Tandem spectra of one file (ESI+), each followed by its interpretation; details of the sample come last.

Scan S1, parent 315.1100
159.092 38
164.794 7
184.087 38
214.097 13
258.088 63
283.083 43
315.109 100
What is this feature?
Ion C15H15N4O4+, likely [M+H]+ of C15H14N4O4; structure open. Class: Pteridines and derivatives. Estimated probability 0.96. Observed at 3.0 min.
Peak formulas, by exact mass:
- 159.092 C10H11N2+
- 184.087 C11H10N3+
- 214.097 C12H12N3O+
- 283.083 C14H11N4O3+ loss of CH4O
- 315.109 C15H15N4O4+ precursor

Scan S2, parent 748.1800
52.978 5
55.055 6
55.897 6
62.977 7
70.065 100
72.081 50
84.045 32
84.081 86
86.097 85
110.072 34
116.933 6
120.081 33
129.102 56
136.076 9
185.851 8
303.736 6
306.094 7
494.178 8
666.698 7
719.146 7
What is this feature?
Small ions: 136.076 C8H10NO+, 129.102 C6H13N2O+, 120.081 C8H10N+, 110.072 C5H8N3+, 86.097 C5H12N+, 84.081 C5H10N+, 84.045 C4H6NO+, 72.081 C4H10N+, 70.065 C4H8N+. Often a marker: 120.081 (phenylalanine immonium), 110.072 (histidine immonium), 86.097 (leucine or isoleucine immonium); isomers are possible. Observed at 3.8 min.

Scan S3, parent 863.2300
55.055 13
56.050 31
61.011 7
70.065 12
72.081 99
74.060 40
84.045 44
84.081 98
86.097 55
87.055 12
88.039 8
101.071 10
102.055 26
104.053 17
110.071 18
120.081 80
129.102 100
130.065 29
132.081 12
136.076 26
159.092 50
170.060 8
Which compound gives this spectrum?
Small ions: 159.092 C10H11N2+, 136.076 C8H10NO+, 132.081 C9H10N+, 130.065 C9H8N+, 129.102 C6H13N2O+, 120.081 C8H10N+, 110.071 C5H8N3+, 102.055 C4H8NO2+, 101.071 C4H9N2O+, 88.039 C3H6NO2+, 87.055 C3H7N2O+, 86.097 C5H12N+, 84.081 C5H10N+, 84.045 C4H6NO+, 74.060 C3H8NO+, 72.081 C4H10N+, 70.065 C4H8N+, 56.050 C3H6N+, 55.055 C4H7+. Often a marker: 159.092 (tryptophan immonium), 136.076 (tyrosine immonium), 130.065 (indole methylene); isomers are possible. Observed at 4.0 min.

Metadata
Organism: Mus musculus
MS platform: Q Exactive
Preparation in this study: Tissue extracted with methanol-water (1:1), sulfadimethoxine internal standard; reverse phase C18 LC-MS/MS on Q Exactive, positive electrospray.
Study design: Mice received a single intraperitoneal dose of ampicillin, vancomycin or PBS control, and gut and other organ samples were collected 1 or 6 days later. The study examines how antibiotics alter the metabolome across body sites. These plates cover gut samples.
Extract: methanol-water (1:1)
Material: jejunum
Method: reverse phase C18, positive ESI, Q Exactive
Study: ABX 3D Mouse Plates 1-16
Tags: 3DMouse
